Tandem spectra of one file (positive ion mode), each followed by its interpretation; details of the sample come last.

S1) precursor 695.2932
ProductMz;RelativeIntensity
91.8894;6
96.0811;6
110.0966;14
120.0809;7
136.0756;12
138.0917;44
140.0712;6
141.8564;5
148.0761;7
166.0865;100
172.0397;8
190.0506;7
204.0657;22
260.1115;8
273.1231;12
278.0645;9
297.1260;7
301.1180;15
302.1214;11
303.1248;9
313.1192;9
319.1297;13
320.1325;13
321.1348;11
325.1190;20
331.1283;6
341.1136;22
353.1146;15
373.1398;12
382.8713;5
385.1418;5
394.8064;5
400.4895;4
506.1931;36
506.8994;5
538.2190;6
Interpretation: C35H43N4O11+; most likely C35H42N4O11 as [M+H]+. No structure assigned. Class: Tetrapyrroles and derivatives. (p = 0.89). tR 372 s.
Peaks:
  96.0811: C6H10N+
  110.0966: C7H12N+
  120.0809: C8H10N+
  136.0756: C8H10NO+
  138.0917: C8H12NO+
  140.0712: C7H10NO2+
  148.0761: C9H10NO+
  166.0865: C9H12NO2+
  172.0397: C10H6NO2+
  190.0506: C10H8NO3+
  204.0657: C11H10NO3+
  273.1231: C15H17N2O3+
  301.1180: C16H17N2O4+
  303.1248: C18H15N4O+
  313.1192: C17H17N2O4+
  319.1297: C16H19N2O5+
  325.1190: C18H17N2O4+
  331.1283: C17H19N2O5+
  341.1136: C18H17N2O5+
  353.1146: C19H17N2O5+
  373.1398: C19H21N2O6+
  506.1931: C27H28N3O7+
  538.2190: C28H32N3O8+

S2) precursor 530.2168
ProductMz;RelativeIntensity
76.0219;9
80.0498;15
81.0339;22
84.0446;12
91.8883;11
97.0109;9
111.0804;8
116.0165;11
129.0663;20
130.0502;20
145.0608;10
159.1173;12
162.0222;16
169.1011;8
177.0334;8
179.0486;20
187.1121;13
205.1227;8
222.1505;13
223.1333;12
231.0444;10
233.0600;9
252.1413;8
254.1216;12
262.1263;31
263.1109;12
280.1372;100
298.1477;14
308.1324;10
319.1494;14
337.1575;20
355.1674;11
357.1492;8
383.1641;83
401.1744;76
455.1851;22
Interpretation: Best ion formula, uncertain: C23H36N3O9S+. Class: Carboxylic acids and derivatives. (p = 0.80). tR 379 s.
Peaks:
  76.0219: C2H6NS+
  80.0498: C5H6N+
  81.0339: C5H5O+
  84.0446: C4H6NO+
  97.0109: C5H5S+
  111.0804: C7H11O+
  116.0165: C4H6NOS+
  129.0663: C5H9N2O2+
  130.0502: C5H8NO3+
  145.0608: C5H9N2O3+
  159.1173: C12H15+
  162.0222: C5H8NO3S+
  169.1011: C13H13+
  187.1121: C13H15O+
  205.1227: C13H17O2+
  223.1333: C13H19O3+
  252.1413: C14H22NOS+
  254.1216: C13H20NO2S+
  262.1263: C15H20NOS+
  263.1109: C15H19O2S+
  280.1372: C15H22NO2S+
  298.1477: C15H24NO3S+
  308.1324: C16H22NO3S+
  319.1494: C13H23N2O7+
  337.1575: C17H25N2O3S+
  357.1492: C16H25N2O5S+
  383.1641: C18H27N2O5S+
  401.1744: C18H29N2O6S+
  455.1851: C21H31N2O7S+ (C2H5NO2 lost)

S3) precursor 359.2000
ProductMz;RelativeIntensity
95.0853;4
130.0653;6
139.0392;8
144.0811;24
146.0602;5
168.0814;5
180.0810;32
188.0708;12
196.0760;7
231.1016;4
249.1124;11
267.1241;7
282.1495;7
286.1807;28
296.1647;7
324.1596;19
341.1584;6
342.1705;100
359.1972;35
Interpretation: Low-mass fragments fit 168.0814 C12H10N+, 144.0811 C10H10N+, 139.0392 C7H7O3+, 130.0653 C9H8N+. tR 379 s.

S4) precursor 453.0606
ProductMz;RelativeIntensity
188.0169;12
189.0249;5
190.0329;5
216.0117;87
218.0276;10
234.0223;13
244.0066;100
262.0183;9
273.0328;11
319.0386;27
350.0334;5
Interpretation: Formula candidates: C18H17N2O10S+ (score 0.65, explains 85%). Top candidate: [M+H]+ of C18H16N2O10S. If C18H17N2O10S+: main product ions: 350.0334 C15H12NO7S+, 319.0386 C14H11N2O5S+, 273.0328 C13H9N2O3S+, 234.0223 C11H8NO3S+, 218.0276 C11H8NO2S+, 216.0117 C11H6NO2S+, 190.0329 C10H8NOS+, 189.0249 C3H9O9+, 188.0169 C10H6NOS+. tR 381 s.

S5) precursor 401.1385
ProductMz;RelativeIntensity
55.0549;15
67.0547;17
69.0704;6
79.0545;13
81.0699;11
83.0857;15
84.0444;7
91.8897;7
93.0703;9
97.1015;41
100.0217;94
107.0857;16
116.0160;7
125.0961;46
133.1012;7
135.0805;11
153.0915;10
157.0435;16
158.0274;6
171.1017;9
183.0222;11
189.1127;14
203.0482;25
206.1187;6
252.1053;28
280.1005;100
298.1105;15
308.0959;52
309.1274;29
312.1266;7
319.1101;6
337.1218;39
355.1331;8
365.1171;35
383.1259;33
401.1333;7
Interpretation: Best ion formula, uncertain: C17H25N2O7S+. (p = 0.80). tR 386 s.
Peaks:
  55.0549: C4H7+
  67.0547: C5H7+
  69.0704: C5H9+
  79.0545: C6H7+
  81.0699: C6H9+
  83.0857: C6H11+
  84.0444: C4H6NO+
  93.0703: C7H9+
  97.1015: C7H13+
  100.0217: C4H6NS+
  107.0857: C8H11+
  116.0160: C4H6NOS+
  125.0961: C8H13O+
  133.1012: C10H13+
  135.0805: C9H11O+
  153.0915: C9H13O2+
  157.0435: C6H9N2OS+
  158.0274: C6H8NO2S+
  171.1017: C9H15O3+
  183.0222: C7H7N2O2S+
  189.1127: C9H17O4+
  203.0482: C7H11N2O3S+
  206.1187: C12H16NO2+
  252.1053: C13H18NO2S+
  280.1005: C14H18NO3S+
  298.1105: C14H20NO4S+
  308.0959: C15H18NO4S+ (C2H7NO3 lost)
  309.1274: C15H21N2O3S+ (C2H4O4 lost)
  312.1266: C15H22NO4S+ (C2H3NO3 lost)
  337.1218: C16H21N2O4S+ (CH2O2 + H2O lost)
  355.1331: C16H23N2O5S+ (CH2O2 lost)
  365.1171: C17H21N2O5S+ (2 H2O lost)

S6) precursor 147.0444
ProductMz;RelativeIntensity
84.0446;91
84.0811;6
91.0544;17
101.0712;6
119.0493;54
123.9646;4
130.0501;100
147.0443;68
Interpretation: Composition C9H7O2+; not identified further. Some main peaks are unassigned, so the spectrum may be mixed. tR 388 s.

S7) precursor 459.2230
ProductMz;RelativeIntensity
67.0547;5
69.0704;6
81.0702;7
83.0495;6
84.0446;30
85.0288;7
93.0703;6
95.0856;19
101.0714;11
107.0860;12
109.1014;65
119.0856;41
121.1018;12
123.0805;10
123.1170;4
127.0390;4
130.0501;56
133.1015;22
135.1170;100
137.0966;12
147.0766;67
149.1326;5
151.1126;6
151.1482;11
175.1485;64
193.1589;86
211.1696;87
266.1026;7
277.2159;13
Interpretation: Tentatively CC1=CC(=O)CC(C)(C)C1CCC(C)OC1OC(COC(=O)CC(=O)O)C(O)C(O)C1O or a related isomer (C22H34O10, [M+H]+). (p = 0.67). tR 390 s.
Peaks:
  67.0547: C5H7+
  69.0704: C5H9+
  81.0702: C6H9+
  83.0495: C5H7O+
  85.0288: C4H5O2+
  93.0703: C7H9+
  95.0856: C7H11+
  107.0860: C8H11+
  109.1014: C8H13+
  119.0856: C9H11+
  121.1018: C9H13+
  123.0805: C8H11O+
  123.1170: C9H15+
  127.0390: C6H7O3+
  133.1015: C10H13+
  135.1170: C10H15+
  137.0966: C9H13O+
  149.1326: C11H17+
  151.1126: C10H15O+
  151.1482: C11H19+
  175.1485: C13H19+
  193.1589: C13H21O+
  211.1696: C13H23O2+
  277.2159: C18H29O2+
Structure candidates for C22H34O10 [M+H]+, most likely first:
  CC1=CC(=O)CC(C)(C)C1CCC(C)OC1OC(COC(=O)CC(=O)O)C(O)C(O)C1O: 0.67
  none of these: 0.33

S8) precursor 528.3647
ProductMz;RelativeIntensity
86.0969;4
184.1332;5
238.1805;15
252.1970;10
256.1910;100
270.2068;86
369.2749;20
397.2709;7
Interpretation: Formula candidates: C27H50N3O7+ (score 0.26, explains 94%). tR 392 s.

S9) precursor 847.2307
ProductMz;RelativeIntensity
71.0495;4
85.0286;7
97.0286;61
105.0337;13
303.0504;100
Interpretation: Tentatively CC1OC(OCC2OC(Oc3c(-c4ccc(O)c(O)c4)oc4cc(O)cc(O)c4c3=O)C(OC3OCC(O)(COC(=O)c4ccccc4)C3O)C(O)C2O)C(O)C(O)C1O or a related isomer (C39H42O21, [M+H]+). (p = 0.51). tR 402 s.
Peaks:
  71.0495: C4H7O+
  85.0286: C4H5O2+
  97.0286: C5H5O2+
  105.0337: C7H5O+
  303.0504: C15H11O7+
Structure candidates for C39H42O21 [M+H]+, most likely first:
  CC1OC(OCC2OC(Oc3c(-c4ccc(O)c(O)c4)oc4cc(O)cc(O)c4c3=O)C(OC3OCC(O)(COC(=O)c4ccccc4)C3O)C(O)C2O)C(O)C(O)C1O: 0.42
  none of these: 0.58

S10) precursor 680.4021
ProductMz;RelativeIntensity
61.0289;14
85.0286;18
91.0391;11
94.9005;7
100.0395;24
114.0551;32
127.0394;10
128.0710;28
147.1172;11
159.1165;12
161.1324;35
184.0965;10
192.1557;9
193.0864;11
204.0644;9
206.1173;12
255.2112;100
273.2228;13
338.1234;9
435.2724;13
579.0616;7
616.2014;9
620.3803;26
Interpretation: Losses from the precursor: C2H4O2 to 620.3803. Low-mass fragments fit 161.1324 C12H17+, 159.1165 C12H15+, 147.1172 C11H15+, 128.0710 C6H10NO2+, 127.0394 C6H7O3+, 114.0551 C5H8NO2+, 100.0395 C4H6NO2+, 91.0391 C3H7O3+, 85.0286 C4H5O2+, 61.0289 C2H5O2+. tR 403 s.

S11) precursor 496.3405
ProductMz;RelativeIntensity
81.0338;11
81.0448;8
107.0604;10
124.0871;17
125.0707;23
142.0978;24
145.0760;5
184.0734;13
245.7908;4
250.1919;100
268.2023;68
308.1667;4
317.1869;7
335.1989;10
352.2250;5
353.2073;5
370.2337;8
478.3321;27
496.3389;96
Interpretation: Composition C24H51NO7P+; not identified further. This scan alone may not settle the call. tR 405 s.

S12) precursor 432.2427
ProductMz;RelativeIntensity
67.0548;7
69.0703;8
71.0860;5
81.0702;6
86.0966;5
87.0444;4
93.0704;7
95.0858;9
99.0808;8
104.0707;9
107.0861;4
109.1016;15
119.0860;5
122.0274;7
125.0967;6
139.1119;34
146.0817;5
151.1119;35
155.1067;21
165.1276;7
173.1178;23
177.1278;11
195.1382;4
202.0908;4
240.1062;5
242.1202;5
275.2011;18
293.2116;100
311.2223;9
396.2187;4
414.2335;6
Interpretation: Formula candidates: C21H38NO6S+ (score 0.62, explains 97%). Top candidate: [M+H]+ of C21H37NO6S. If C21H38NO6S+: fragments: 311.2223 C18H31O4+, 293.2116 C18H29O3+, 275.2011 C18H27O2+, 240.1062 C12H18NO2S+, 202.0908 C9H16NO2S+, 195.1382 C12H19O2+, 177.1278 C12H17O+, 173.1178 C9H17O3+, 165.1276 C11H17O+, 155.1067 C9H15O2+, 151.1119 C10H15O+, 146.0817 C6H12NO3+, 139.1119 C9H15O+, 125.0967 C8H13O+, 122.0274 C3H8NO2S+, 119.0860 C9H11+, 109.1016 C8H13+, 107.0861 C8H11+, 104.0707 C4H10NO2+, 99.0808 C6H11O+, 95.0858 C7H11+, 93.0704 C7H9+, 87.0444 C4H7O2+, 86.0966 C5H12N+, 81.0702 C6H9+, 71.0860 C5H11+, 69.0703 C5H9+, 67.0548 C5H7+. tR 413 s.

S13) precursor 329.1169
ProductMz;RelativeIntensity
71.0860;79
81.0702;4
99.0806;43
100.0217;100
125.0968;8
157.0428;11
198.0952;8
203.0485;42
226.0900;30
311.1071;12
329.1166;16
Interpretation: C14H21N2O5S+; most likely C14H20N2O5S as [M+H]+. No structure assigned. (p = 0.78). tR 421 s.
Peaks:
  71.0860: C5H11+
  81.0702: C6H9+
  99.0806: C6H11O+
  100.0217: C4H6NS+
  125.0968: C8H13O+
  157.0428: C6H9N2OS+
  198.0952: C10H16NOS+
  203.0485: C7H11N2O3S+
  226.0900: C11H16NO2S+
  311.1071: C14H19N2O4S+ (H2O lost)
  329.1166: precursor

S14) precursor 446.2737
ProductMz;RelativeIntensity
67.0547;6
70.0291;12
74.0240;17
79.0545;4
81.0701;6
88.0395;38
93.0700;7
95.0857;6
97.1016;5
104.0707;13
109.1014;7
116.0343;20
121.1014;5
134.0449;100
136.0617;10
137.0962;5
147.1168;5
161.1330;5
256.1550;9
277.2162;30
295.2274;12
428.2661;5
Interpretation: Low-mass fragments fit 161.1330 C12H17+, 137.0962 C9H13O+, 136.0617 C5H6N5+, 121.1014 C9H13+, 116.0343 C4H6NO3+, 109.1014 C8H13+, 104.0707 C4H10NO2+, 97.1016 C7H13+, 95.0857 C7H11+, 93.0700 C7H9+, 88.0395 C3H6NO2+, 81.0701 C6H9+, 74.0240 C2H4NO2+, 70.0291 C3H4NO+, 67.0547 C5H7+. tR 428 s.

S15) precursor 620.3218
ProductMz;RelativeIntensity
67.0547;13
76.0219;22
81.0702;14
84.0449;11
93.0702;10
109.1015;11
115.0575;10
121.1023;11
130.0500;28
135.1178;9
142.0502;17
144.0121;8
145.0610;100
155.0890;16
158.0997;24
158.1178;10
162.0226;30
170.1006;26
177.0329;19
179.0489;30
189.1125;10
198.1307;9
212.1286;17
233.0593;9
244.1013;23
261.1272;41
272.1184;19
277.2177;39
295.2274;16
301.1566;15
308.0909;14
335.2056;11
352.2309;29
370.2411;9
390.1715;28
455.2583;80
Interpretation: Low-mass fragments fit 158.1178 C8H16NO2+, 145.0610 C5H9N2O3+, 142.0502 C6H8NO3+, 130.0500 C5H8NO3+, 109.1015 C8H13+, 93.0702 C7H9+, 84.0449 C4H6NO+, 81.0702 C6H9+, 67.0547 C5H7+. tR 432 s.

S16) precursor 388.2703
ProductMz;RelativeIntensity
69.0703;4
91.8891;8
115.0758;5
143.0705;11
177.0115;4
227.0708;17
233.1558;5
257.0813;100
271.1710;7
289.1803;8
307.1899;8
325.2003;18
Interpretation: Low-mass fragments fit 143.0705 C7H11O3+, 115.0758 C6H11O2+. tR 438 s.

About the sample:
Mass spectrometer: Q Exactive
Study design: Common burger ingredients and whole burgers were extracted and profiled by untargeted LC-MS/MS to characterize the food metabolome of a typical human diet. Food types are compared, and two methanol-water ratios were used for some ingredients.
Sample: extract: methanol-water 1:1; method: reverse phase C18, positive ESI, Q Exactive; material: Tomato
Data set: Burger ingredients common human diet
Accession: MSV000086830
